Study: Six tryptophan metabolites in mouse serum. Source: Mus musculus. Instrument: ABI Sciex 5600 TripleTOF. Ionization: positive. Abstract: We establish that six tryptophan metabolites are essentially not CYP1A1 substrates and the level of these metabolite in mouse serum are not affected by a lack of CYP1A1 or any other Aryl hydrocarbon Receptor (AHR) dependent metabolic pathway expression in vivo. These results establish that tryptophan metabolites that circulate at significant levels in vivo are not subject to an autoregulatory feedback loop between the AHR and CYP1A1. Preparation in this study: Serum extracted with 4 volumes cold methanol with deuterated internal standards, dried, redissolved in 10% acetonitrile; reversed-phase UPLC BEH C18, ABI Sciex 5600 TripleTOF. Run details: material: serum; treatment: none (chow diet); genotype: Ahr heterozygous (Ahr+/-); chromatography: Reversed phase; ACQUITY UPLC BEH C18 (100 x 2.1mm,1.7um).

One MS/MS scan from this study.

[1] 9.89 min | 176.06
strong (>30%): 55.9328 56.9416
Reads as inorganic or metal-containing ion. A better scan would help confirm this. Confidence 0.78.
